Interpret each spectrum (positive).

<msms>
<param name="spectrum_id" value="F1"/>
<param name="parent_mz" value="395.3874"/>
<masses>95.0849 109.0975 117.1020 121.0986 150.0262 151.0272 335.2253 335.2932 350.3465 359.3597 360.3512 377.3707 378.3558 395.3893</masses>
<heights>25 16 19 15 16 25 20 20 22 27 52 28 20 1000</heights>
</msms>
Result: Low-mass fragments fit 117.1020 C5H13N2O+, 95.0849 C7H11+. tR 4.2 min.

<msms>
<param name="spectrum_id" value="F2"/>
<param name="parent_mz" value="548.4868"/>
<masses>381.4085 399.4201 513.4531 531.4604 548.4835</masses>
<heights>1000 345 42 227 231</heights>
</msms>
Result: Formula candidates: C31H66NO6+ (score 0.59, explains 80%). If right, neutral C31H62O6, [M+NH4]+. Under C31H66NO6+: peaks explained: 531.4604 C31H63O6+, 513.4531 C31H61O5+, 399.4201 C26H55O2+, 381.4085 C26H53O+. Losses from the precursor: NH3 to 531.4604. tR 4.4 min.

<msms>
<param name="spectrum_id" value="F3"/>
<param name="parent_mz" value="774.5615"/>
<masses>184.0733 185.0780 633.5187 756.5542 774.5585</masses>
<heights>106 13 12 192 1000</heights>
<annotation>"C5H15NO4P+" "" "C36H74O6P+ loss of C6H7NO3" "C42H79NO8P+ loss of H2O" "precursor"</annotation>
</msms>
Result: Probably PC 34:2;O, C42H80NO9P, as [M+H]+. tR 4.4 min.

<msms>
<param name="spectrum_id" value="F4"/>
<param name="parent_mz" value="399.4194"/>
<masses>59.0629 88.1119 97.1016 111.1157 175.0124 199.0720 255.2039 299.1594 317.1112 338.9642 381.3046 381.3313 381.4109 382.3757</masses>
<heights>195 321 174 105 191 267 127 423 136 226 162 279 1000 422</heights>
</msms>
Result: Low-mass fragments fit 111.1157 C8H15+, 97.1016 C7H13+, 88.1119 C5H14N+. tR 4.4 min.

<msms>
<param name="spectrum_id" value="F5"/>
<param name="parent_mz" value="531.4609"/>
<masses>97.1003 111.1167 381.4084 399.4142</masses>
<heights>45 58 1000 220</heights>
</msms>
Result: Formula candidates: C31H63O6+ (score 0.62, explains 50%). If right, neutral C31H62O6, [M+H]+. Under C31H63O6+: assigned ions: 381.4084 C26H53O+, 111.1167 C8H15+, 97.1003 C7H13+. tR 4.4 min.

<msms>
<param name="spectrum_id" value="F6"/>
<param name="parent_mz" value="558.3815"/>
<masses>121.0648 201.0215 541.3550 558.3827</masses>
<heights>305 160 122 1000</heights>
<annotation>"C8H9O+" "C8H9O4S+" "C30H53O6S+ loss of NH3" "precursor"</annotation>
</msms>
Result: Tentative composition C30H56NO6S+. tR 4.5 min.

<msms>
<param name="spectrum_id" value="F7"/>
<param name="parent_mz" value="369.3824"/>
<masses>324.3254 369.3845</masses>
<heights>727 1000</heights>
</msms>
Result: Formula candidates: C23H49N2O+ (score 0.71, explains 58%). If right, neutral C23H48N2O, [M+H]+. tR 4.5 min.

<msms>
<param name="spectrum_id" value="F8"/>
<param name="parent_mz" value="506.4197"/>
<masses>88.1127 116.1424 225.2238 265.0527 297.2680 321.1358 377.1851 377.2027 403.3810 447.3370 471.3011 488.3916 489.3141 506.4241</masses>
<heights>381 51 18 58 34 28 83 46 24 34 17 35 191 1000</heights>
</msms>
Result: Low-mass fragments fit 116.1424 C7H18N+, 88.1127 C5H14N+. tR 4.5 min.

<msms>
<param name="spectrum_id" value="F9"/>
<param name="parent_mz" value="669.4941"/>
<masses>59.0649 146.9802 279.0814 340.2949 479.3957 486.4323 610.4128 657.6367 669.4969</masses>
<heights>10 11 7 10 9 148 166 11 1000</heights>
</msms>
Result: Tentative composition C35H71N2NaO6P+. tR 4.5 min.

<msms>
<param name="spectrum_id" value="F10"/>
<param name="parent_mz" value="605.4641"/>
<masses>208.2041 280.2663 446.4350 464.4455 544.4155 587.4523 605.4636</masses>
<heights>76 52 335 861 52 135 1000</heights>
<annotation>"" "" "C30H56NO+ loss of C2H10NO5P" "C30H58NO2+ loss of C2H8NO4P" "" "C32H64N2O5P+ loss of H2O" "precursor"</annotation>
</msms>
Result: Tentatively the lipid PE-Cer 30:1;O2 (C32H65N2O6P, [M+H]+). tR 4.6 min.

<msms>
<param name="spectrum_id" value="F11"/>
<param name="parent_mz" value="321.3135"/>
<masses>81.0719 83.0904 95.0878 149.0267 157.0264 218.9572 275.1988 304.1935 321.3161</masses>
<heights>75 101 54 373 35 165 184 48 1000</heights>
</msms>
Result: Tentative composition C22H41O+. This scan alone may not settle the call. tR 4.6 min.

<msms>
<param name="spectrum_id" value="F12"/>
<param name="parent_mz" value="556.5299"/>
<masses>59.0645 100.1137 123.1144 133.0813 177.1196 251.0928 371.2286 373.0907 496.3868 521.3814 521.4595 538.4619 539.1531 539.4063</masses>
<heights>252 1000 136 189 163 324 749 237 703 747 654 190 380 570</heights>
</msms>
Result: Tentative composition C34H70NO4+. This spectrum alone may not be enough to confirm it. tR 4.6 min.

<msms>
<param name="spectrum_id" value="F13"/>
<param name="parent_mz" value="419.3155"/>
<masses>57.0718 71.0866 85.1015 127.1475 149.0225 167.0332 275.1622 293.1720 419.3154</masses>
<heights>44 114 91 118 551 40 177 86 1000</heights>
<annotation>"" "" "C6H13+" "C9H19+" "C8H5O3+" "C8H7O4+" "C17H23O3+ loss of C9H20O" "" "precursor"</annotation>
</msms>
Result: [M+H]+ of C26H42O4; probably Diisononyl phthalate, CC(C)CCCCCCOC(=O)c1ccccc1C(=O)OCCCCCCC(C)C or a near isomer. Likely class: Benzene and substituted derivatives. tR 4.7 min.
Candidates for C26H42O4 [M+H]+, with the chance of each: Diisononyl phthalate, CC(C)CCCCCCOC(=O)c1ccccc1C(=O)OCCCCCCC(C)C, p=76%; Bis(3,5,5-trimethylhexyl) phthalate, CC(CCOC(=O)c1ccccc1C(=O)OCCC(C)CC(C)(C)C)CC(C)(C)C, p=8%; something else, p=16%

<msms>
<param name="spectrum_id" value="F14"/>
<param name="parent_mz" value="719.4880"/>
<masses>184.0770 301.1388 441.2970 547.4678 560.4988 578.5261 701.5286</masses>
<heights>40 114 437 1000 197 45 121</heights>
<annotation>"" "C11H26O7P+" "C21H46O7P+" "C35H63O4+ loss of C3H9O6P" "" "" ""</annotation>
</msms>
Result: Likely formula C38H71O10P ([M+H]+, ion C38H72O10P+). Likely class: Glycerophospholipids. tR 4.7 min.

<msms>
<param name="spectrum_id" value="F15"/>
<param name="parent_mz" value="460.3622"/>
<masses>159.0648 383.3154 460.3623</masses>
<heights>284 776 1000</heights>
<annotation>"C7H11O4+" "C23H43O4+ loss of C2H7NO2" "precursor"</annotation>
</msms>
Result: Tentative composition C25H50NO6+. tR 4.8 min.

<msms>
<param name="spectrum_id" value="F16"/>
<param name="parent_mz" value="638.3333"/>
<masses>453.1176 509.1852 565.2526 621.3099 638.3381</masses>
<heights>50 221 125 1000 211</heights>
<annotation>"" "C25H35O7P2+ loss of C8H19N" "" "C33H51O7P2+ loss of NH3" "precursor"</annotation>
</msms>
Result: Tentative composition C33H54NO7P2+. tR 4.8 min.
Candidates for C33H50O7P2 [M+NH4]+, with the chance of each: CC(C)(C)c1ccc(OP2OCC3(CO2)COP(=O)(Oc2ccc(C(C)(C)C)cc2C(C)(C)C)OC3)c(C(C)(C)C)c1, p=39%; something else, p=61%

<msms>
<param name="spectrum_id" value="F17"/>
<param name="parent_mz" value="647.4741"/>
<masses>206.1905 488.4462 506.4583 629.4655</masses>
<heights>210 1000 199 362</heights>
<annotation>"C14H24N+" "C32H58NO2+ loss of C2H10NO5P" "C32H60NO3+ loss of C2H8NO4P" "C34H66N2O6P+ loss of H2O"</annotation>
</msms>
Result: Tentatively the lipid PE-Cer 32:2;O3 (C34H67N2O7P, [M+H]+). tR 4.8 min.

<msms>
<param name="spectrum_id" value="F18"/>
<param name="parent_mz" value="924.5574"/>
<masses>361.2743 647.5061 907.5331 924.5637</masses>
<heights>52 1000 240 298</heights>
<annotation>"C23H37O3+" "" "C49H80O13P+ loss of NH3" "precursor"</annotation>
</msms>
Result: Tentatively the lipid PI 40:8 (C49H79O13P, [M+NH4]+). tR 4.8 min.

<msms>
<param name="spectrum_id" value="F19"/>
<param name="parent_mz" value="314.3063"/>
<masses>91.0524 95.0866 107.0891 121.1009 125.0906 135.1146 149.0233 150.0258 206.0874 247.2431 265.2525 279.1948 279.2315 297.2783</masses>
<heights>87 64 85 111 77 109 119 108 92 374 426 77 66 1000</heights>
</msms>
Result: Losses from the precursor: NH3 to 297.2783. tR 4.8 min.

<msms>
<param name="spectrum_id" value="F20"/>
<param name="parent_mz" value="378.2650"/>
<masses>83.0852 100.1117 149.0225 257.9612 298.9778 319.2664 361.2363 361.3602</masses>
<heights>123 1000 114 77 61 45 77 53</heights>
<annotation>"C6H11+" "C6H14N+" "C8H5O3+" "" "" "" "C22H33O4+ loss of NH3" ""</annotation>
</msms>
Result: Likely formula C22H35NO4 ([M+H]+, ion C22H36NO4+). Likely class: Benzene and substituted derivatives. tR 4.9 min.

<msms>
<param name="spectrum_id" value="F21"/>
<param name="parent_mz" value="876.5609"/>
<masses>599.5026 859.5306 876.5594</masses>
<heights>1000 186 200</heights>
<annotation>"C39H67O4+" "C45H80O13P+ loss of NH3" "precursor"</annotation>
</msms>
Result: Tentatively the lipid PI 36:4 (C45H79O13P, [M+NH4]+). tR 4.9 min.

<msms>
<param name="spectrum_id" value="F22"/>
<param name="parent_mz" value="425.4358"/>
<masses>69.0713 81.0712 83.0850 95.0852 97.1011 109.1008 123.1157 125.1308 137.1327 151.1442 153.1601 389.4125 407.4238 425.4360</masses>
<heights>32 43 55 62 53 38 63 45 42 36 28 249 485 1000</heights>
<annotation>"" "" "C6H11+" "C7H11+" "C7H13+" "C8H13+" "C9H15+" "" "C10H17+" "" "" "C28H53+ loss of 2 H2O" "C28H55O+ loss of H2O" "precursor"</annotation>
</msms>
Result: Likely formula C28H56O2 ([M+H]+, ion C28H57O2+). tR 4.9 min.
Candidates for C28H56O2 [M+H]+, with the chance of each: 16-hydroxy-26-methylheptacosan-2-one, CC(=O)CCCCCCCCCCCCCC(O)CCCCCCCCCC(C)C, p=6%; cyclooctacosane-1,2-diol, OC1CCCCCCCCCCCCCCCCCCCCCCCCCCC1O, p=4%; something else, p=90%

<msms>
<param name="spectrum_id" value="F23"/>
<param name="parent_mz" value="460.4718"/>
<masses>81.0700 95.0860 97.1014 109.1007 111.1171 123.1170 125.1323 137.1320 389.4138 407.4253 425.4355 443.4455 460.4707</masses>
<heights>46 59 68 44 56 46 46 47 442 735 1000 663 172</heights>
<annotation>"C6H9+" "C7H11+" "C7H13+" "C8H13+" "C8H15+" "C9H15+" "C9H17+" "C10H17+" "C28H53+ loss of H9NO3" "C28H55O+ loss of 2 H2O + NH3" "C28H57O2+ loss of H2O + NH3" "C28H59O3+ loss of NH3" "precursor"</annotation>
</msms>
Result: Likely formula C28H58O3 ([M+NH4]+, ion C28H62NO3+). Likely class: Fatty Acyls. tR 4.9 min.
Candidates for C28H58O3 [M+NH4]+, with the chance of each: OCCCCCCCCCCCCCCCCCCCCCCCCCCC(O)CO (in silico), p=9%; octacosane-1,3,27-triol, CC(O)CCCCCCCCCCCCCCCCCCCCCCCC(O)CCO, p=9%; something else, p=82%

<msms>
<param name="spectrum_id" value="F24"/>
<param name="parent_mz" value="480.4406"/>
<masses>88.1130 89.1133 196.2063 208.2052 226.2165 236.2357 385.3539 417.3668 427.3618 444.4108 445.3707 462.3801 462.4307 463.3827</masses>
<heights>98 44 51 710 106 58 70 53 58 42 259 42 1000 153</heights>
<annotation>"" "" "C13H26N+" "C14H26N+" "C14H28NO+" "C16H30N+" "" "" "" "" "" "" "C30H56NO2+ loss of H2O" ""</annotation>
</msms>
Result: Tentatively the lipid Cer 30:2;O2 (C30H57NO3, [M+H]+). tR 4.9 min.

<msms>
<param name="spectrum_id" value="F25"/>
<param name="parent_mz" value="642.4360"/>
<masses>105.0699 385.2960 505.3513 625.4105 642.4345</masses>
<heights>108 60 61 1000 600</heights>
<annotation>"C8H9+" "C22H41O5+" "C30H49O6+ loss of C8H11NO" "C38H57O7+ loss of NH3" "precursor"</annotation>
</msms>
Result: Tentative composition C38H60NO7+. tR 4.9 min.
Candidates for C38H56O7 [M+NH4]+, with the chance of each: CCCCCCCCCCCCCCCC(=O)OCC(O)C1OC(c2ccc(C)cc2)OC2COC(c3ccc(C)cc3)OC21 (in silico), p=10%; something else, p=90%

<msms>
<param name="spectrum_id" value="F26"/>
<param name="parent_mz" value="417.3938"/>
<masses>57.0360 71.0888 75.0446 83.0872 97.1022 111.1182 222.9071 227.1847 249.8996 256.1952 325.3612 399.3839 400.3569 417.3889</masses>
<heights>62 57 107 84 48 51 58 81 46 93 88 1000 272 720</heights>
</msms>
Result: Formula candidates: C25H53O4+ (score 0.71, explains 30%). If right, neutral C25H52O4, [M+H]+. Under C25H53O4+: fragment formulas: 399.3839 C25H51O3+, 75.0446 C3H7O2+. Losses from the precursor: H2O to 399.3839. tR 5.0 min.

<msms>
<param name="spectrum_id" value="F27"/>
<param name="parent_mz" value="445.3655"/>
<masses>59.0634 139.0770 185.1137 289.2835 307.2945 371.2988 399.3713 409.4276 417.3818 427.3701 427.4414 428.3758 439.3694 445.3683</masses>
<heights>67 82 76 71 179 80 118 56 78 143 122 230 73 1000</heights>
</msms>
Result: The ion is C29H49O3+. This scan alone may not settle the call. tR 5.0 min.

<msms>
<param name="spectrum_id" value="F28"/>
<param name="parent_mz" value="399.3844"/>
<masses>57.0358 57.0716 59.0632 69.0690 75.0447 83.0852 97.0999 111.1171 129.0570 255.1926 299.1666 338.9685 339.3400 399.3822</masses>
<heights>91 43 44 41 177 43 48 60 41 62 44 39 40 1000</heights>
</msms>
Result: Tentative composition C25H51O3+. This scan alone may not settle the call. tR 5.0 min.

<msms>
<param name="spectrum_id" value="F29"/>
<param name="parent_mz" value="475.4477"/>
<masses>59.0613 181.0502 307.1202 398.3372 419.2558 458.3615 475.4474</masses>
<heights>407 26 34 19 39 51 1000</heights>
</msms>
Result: The ion is C27H59N2O4+. Another ion of the same compound would help confirm this. tR 5.0 min.

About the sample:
Sample origin: Aedes albopictus
Treatment: short day photoperiod (8h light:16h dark), diapause
Time: 11 days post-oviposition
Material: eggs
Method: QTOF positive mode
Study: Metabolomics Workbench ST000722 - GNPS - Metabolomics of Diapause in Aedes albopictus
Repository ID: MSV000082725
